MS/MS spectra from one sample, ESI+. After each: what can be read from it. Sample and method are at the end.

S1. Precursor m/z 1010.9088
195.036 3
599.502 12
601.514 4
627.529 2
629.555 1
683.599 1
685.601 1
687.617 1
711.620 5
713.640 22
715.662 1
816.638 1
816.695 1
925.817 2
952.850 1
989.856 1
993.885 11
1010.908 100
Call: Ion formula C65H120NO6+; adduct and structure open. Retention time: 11.2 min.

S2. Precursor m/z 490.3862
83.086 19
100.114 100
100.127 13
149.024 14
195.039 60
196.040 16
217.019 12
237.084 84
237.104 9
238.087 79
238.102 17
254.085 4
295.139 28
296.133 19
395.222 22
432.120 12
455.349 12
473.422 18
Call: Neutral losses: H2O + NH3 to 455.349. Low-mass fragments fit 83.086 C6H11+. Retention time: 11.8 min.

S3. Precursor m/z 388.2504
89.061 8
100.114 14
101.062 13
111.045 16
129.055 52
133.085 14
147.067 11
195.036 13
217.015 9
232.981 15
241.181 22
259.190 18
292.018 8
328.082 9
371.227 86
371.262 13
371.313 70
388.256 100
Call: Low-mass fragments fit 129.055 C6H9O3+, 111.045 C6H7O2+, 89.061 C4H9O2+. Retention time: 12.2 min.

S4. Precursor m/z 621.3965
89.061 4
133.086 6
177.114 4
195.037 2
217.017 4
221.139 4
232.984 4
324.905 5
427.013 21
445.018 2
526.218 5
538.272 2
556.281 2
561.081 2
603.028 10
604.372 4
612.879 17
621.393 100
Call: Neutral losses: NH3 to 604.372. Retention time: 15.7 min.

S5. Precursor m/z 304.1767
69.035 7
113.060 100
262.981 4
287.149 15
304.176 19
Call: Tentatively C=C(C)C(=O)OCCOCCOCCOC(=O)C(=C)C or a related isomer (C14H22O6, [M+NH4]+). Retention time: 17.5 min.
Annotated peaks: m/z 304.176 C14H26NO6+ precursor; m/z 287.149 C14H23O6+; m/z 113.060 C6H9O2+
Chance of each structure for C14H22O6 [M+NH4]+: C=C(C)C(=O)OCCOCCOCCOC(=O)C(=C)C: 0.47; not listed: 0.53

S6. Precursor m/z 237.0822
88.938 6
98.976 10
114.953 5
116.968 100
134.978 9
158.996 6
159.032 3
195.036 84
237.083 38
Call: Likely calcium adduct ion: CaC8H21O3S+. Retention time: 19.7 min.

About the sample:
Organism or sample type: Mus musculus
Genotype: wild type
Treatment: high-fat diet (54% kcal lard)
Strain: BKS (C57BLKS/J)
Time: 36 weeks of age
Material: sciatic nerve
Method: QTOF positive mode
Dataset: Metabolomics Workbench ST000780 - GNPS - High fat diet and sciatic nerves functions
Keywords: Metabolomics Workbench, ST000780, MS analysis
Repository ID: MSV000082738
